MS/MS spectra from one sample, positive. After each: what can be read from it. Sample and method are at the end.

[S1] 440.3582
85.101=182 <C6H13+>; 89.060=728 <C4H9O2+>; 133.086=365 <C6H13O3+>; 177.112=126 <C8H17O4+>; 229.216=51 <C14H29O2+>; 283.175=100 <C12H27O7+>; 357.147=222; 358.150=999; 423.332=155 <C22H47O7+ loss of NH3>
Result: C22H50NO7+; most likely C22H46O7 as [M+NH4]+. No structure assigned. Likely class: Organooxygen compounds. (p = 0.99). RT 10.4 min.
Chance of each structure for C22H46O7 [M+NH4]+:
  48% CCCCCCCCCCOCCOCCOCCOCCOCCOCCO
  5% CC(C)CCCCCCCOCCOCCOCCOCCOCCOCCO
  47% other

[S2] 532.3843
87.044=134 <C4H7O2+>; 89.060=999; 107.071=61 <C4H11O3+ (*OCCOCCO)>; 107.086=47 <C8H11+>; 121.065=451 <C8H9O+>; 133.086=681; 147.081=156 <C10H11O+>; 159.116=54 <C12H15+>; 165.091=314 <C10H13O2+>; 177.112=224; 209.117=143 <C12H17O3+>; 221.137=51; 233.191=313 <C16H25O+ (*CCOc1ccc(C(C)(C)CC(C)(C)C)cc1)>; 277.217=495 <C18H29O2+ (*CCOCCOc1ccc(C(C)(C)CC(C)(C)C)cc1)>; 321.243=103; 403.232=316 <C20H35O8+ (*c1ccc(OCCOCCOCCOCCOCCOCCOCCO)cc1)>; 515.360=357 <C28H51O8+ loss of NH3>; 532.382=74 <precursor>
Result: Likely CC(C)(C)CC(C)(C)c1ccc(OCCOCCOCCOCCOCCOCCOCCO)cc1 (C28H50O8, [M+NH4]+). Likely class: Benzene and substituted derivatives. (p = 0.73). RT 10.4 min.
Chance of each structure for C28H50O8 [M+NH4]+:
  73% CC(C)(C)CC(C)(C)c1ccc(OCCOCCOCCOCCOCCOCCOCCO)cc1
  27% other

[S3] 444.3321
83.086=104 <C6H11+>; 89.060=603; 93.070=51 <C7H9+>; 101.096=98 <C6H13O+>; 121.065=581 <C8H9O+>; 133.086=460; 143.010=50; 147.080=84 <C10H11O+>; 165.091=422 <C10H13O2+>; 177.112=74; 199.073=476; 209.118=183 <C12H17O3+>; 233.190=145 <C16H25O+>; 277.217=173; 299.162=365; 315.181=999 <C16H27O6+>; 399.251=209; 427.306=277 <C24H43O6+ loss of NH3>
Result: Tentatively CC(C)(C)CC(C)(C)c1ccc(OCCOCCOCCOCCOCCO)cc1 or a related isomer (C24H42O6, [M+NH4]+). Likely class: Benzene and substituted derivatives. (p = 0.52). RT 10.4 min.
Chance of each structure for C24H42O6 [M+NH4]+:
  35% CC(C)(C)CC(C)(C)c1ccc(OCCOCCOCCOCCOCCO)cc1
  65% other

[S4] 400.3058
83.086=329 <C6H11+>; 89.060=248; 98.984=171; 101.096=328 <C6H13O+>; 102.099=184; 121.065=385 <C8H9O+>; 143.010=205; 149.133=133 <C11H17+>; 165.091=272 <C10H13O2+>; 199.073=999; 200.077=483; 212.165=405 <C12H22NO2+>; 226.180=178 <C13H24NO2+>; 271.154=705 <C14H23O5+>; 299.163=189; 300.166=440; 311.295=162 <C20H39O2+ loss of C2H3NO3>; 359.147=380
Result: The ion is C22H42NO5+. (p = 0.99). RT 10.5 min.

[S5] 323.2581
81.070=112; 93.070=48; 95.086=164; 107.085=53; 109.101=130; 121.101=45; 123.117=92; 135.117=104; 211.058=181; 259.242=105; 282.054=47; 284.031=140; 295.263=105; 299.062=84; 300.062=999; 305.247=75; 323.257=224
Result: The ion is C20H35O3+. RT 10.5 min.

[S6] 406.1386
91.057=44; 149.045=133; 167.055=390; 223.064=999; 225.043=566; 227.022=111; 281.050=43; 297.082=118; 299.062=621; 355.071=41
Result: Reads as siloxane background ion. (p = 0.95). RT 10.5 min.

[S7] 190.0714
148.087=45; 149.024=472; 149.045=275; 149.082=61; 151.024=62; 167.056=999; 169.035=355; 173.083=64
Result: Reads as siloxane background ion. (p = 0.95). RT 10.5 min.

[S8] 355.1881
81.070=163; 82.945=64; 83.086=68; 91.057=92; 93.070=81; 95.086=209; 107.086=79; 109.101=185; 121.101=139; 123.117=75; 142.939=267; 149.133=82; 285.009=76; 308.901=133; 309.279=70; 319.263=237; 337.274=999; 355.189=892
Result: C20H28NaO4+; most likely C20H28O4 as [M+Na]+. No structure assigned. RT 10.6 min.

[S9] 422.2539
113.060=47 <C6H9O2+>; 115.039=125 <C5H7O3+>; 141.055=92 <C7H9O3+>; 143.034=999 <C6H7O4+>; 185.045=869 <C8H9O5+>
Result: Ion formula probably C23H36NO6+. Another ion of the same compound would help confirm this. (p = 0.72). RT 10.6 min.

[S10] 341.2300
81.070=76 <C6H9+>; 83.086=52 <C6H11+>; 95.086=106 <C7H11+>; 97.101=38 <C7H13+>; 107.086=38 <C8H11+>; 109.101=81 <C8H13+>; 111.117=29 <C8H15+>; 121.101=44 <C9H13+>; 123.117=31 <C9H15+>; 133.101=30 <C10H13+>; 135.117=61 <C10H15+>; 149.133=34 <C11H17+>; 153.128=26 <C10H17O+>; 209.079=30; 259.240=25; 277.253=26; 305.248=139; 341.229=999 <precursor>
Result: Ion formula probably C17H34NaO5+. (p = 0.71). RT 10.6 min.

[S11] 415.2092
81.070=53 <C6H9+>; 95.086=99 <C7H11+>; 109.101=78 <C8H13+>; 119.086=471 <C9H11+>; 207.197=68; 227.183=101; 272.160=72; 357.148=196; 362.277=82; 377.203=72; 415.209=999 <precursor>
Result: Ion formula probably C22H32NaO6+. (p = 0.75). RT 10.6 min.

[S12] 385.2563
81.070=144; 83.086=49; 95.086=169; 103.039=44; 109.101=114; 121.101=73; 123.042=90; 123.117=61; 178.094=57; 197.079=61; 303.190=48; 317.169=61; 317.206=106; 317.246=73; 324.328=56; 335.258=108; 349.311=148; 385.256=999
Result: Small ions: 123.117 C9H15+, 121.101 C9H13+, 109.101 C8H13+, 103.039 C4H7O3+, 95.086 C7H11+, 83.086 C6H11+, 81.070 C6H9+. RT 10.6 min.

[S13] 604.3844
87.044=334 <C4H7O2+>; 121.065=159 <C8H9O+>; 163.075=116 <C10H11O2+>; 177.127=999 <C12H17O+ (*Cc1cc(C)c(O)c(C(C)(C)C)c1)>; 207.102=678 <C12H15O3+>; 219.138=83 <C14H19O2+ (*C(=O)CCc1cc(C)c(O)c(C(C)(C)C)c1)>; 263.164=696 <C16H23O3+ (*CCOC(=O)CCc1cc(C)c(O)c(C(C)(C)C)c1)>
Result: Likely Cc1cc(CCC(=O)OCCOCCOCCOC(=O)CCc2cc(C)c(O)c(C(C)(C)C)c2)cc(C(C)(C)C)c1O (C34H50O8, [M+NH4]+). Likely class: Benzene and substituted derivatives. (p = 0.85). RT 10.7 min.
Chance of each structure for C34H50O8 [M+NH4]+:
  85% Cc1cc(CCC(=O)OCCOCCOCCOC(=O)CCc2cc(C)c(O)c(C(C)(C)C)c2)cc(C(C)(C)C)c1O
  15% other

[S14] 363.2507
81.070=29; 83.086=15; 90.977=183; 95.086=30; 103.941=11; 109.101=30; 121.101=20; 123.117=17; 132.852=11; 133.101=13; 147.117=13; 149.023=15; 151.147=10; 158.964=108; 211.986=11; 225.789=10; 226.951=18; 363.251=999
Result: The ion is C20H36NaO4+. RT 10.7 min.

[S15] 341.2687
79.054=51 <C6H7+>; 81.070=80 <C6H9+>; 83.086=52 <C6H11+>; 90.055=108; 93.070=95 <C7H9+>; 95.086=108 <C7H11+>; 97.065=51 <C6H9O+>; 97.101=72 <C7H13+>; 107.085=65 <C8H11+>; 109.101=79 <C8H13+>; 121.101=150 <C9H13+>; 133.101=74 <C10H13+>; 135.117=97 <C10H15+>; 147.117=56 <C11H15+>; 209.078=81; 283.318=56; 305.249=162; 341.267=999 <precursor>
Result: The ion is C20H37O4+. (p = 1.00). RT 10.7 min.

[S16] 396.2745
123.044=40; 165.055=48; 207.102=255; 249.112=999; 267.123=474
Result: Ion formula probably C22H38NO5+. Much of the strong signal is not assigned to this ion. RT 10.7 min.

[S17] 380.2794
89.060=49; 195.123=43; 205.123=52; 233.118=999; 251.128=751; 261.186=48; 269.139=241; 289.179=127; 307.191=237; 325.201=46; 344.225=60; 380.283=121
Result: C22H38NO4+; most likely C22H34O4 as [M+NH4]+. No structure assigned. Much of the strong signal is not assigned to this ion. RT 10.7 min.

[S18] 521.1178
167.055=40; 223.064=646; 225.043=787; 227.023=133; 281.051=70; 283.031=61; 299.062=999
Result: Reads as siloxane background ion. (p = 0.95). RT 10.8 min.

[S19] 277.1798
81.070=155 <C6H9+>; 93.070=43 <C7H9+>; 95.085=245 <C7H11+>; 107.086=42 <C8H11+>; 109.101=98 <C8H13+>; 123.117=60 <C9H15+>; 135.117=47 <C10H15+>; 137.132=100 <C10H17+>; 179.107=125 <C11H15O2+ loss of C6H10O>; 235.169=999 <C15H23O2+ loss of C2H2O>; 259.243=66; 277.180=987 <precursor>
Result: C17H25O3+; most likely C17H24O3 as [M+H]+. No structure assigned. (p = 0.84). RT 10.8 min.

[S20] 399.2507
81.070=145 <C6H9+>; 83.086=291 <C6H11+>; 93.070=103 <C7H9+>; 95.086=210 <C7H11+>; 98.984=122 <H4O4P+>; 101.096=367 <C6H13O+ (*CCOCCCC)>; 107.086=99 <C8H11+>; 109.101=149 <C8H13+>; 123.042=93; 135.117=100 <C10H15+>; 143.011=218 <C2H8O5P+>; 199.073=999 <C6H16O5P+>; 299.162=422 <C12H28O6P+ (*OP(=O)(OCCOCCCC)OCCOCCCC)>; 331.185=120; 331.263=153; 349.275=163; 353.248=118; 381.240=95 <C18H38O6P+ loss of H2O>
Result: Likely Tri(butoxyethyl)phosphate, CCCCOCCOP(=O)(OCCOCCCC)OCCOCCCC (C18H39O7P, [M+H]+). (p = 0.79). RT 10.8 min.
Chance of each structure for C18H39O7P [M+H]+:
  79% Tri(butoxyethyl)phosphate, CCCCOCCOP(=O)(OCCOCCCC)OCCOCCCC
  4% tris[2-(2-methylpropoxy)ethyl] phosphate, CC(C)COCCOP(=O)(OCCOCC(C)C)OCCOCC(C)C
  17% other

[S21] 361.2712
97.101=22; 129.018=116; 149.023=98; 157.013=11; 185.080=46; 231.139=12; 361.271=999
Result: The ion is C21H38NaO3+. Another ion of the same compound would help confirm this. RT 10.8 min.

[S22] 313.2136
81.070=298 <C6H9+>; 83.086=172 <C6H11+>; 95.085=401 <C7H11+>; 97.101=154 <C7H13+>; 109.101=366 <C8H13+>; 111.080=52 <C7H11O+>; 121.102=91 <C9H13+>; 123.081=97 <C8H11O+>; 123.117=136 <C9H15+>; 125.097=62 <C8H13O+>; 137.132=86 <C10H17+>; 149.133=62 <C11H17+>; 162.943=53; 163.148=74 <C12H19+>; 181.084=53; 240.151=68; 277.254=103; 313.212=999 <precursor>
Result: Ion formula probably C14H34O5P+. Another ion of the same compound would help confirm this. (p = 0.71). RT 10.8 min.

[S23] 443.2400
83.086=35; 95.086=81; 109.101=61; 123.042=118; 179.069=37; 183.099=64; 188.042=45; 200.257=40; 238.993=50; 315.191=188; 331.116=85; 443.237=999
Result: Small ions: 109.101 C8H13+, 95.086 C7H11+, 83.086 C6H11+. RT 10.8 min.

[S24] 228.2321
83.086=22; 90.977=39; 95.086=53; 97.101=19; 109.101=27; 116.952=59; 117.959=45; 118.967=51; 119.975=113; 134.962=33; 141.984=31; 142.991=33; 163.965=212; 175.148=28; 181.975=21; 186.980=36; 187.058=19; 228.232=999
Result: The ion is C14H30NO+. RT 10.8 min.

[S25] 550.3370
87.081=163 <C5H11O+>; 97.065=53 <C6H9O+>; 159.080=47 <C11H11O+>; 177.091=228 <C11H13O2+>; 181.049=42 <C9H9O4+>; 181.122=999 <C11H17O2+>; 191.106=44 <C12H15O2+>; 209.118=73 <C12H17O3+>; 219.102=80 <C13H15O3+>; 237.112=194 <C13H17O4+>; 265.180=332 <C16H25O3+>
Result: C30H48NO8+; most likely C30H44O8 as [M+NH4]+. No structure assigned. (p = 0.86). RT 10.9 min.

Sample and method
Source given for the study: environmental samples
Instrument: Q Exactive
Study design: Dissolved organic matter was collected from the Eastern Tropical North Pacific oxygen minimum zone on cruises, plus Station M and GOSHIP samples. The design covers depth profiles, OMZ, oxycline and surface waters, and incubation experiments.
Extract: solid phase extraction (PPL), methanol
Method: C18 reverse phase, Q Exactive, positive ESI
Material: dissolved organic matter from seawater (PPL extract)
Dataset: Lab ETNP 2017 and 2018
Keywords: DOM, marine metabolomes
Repository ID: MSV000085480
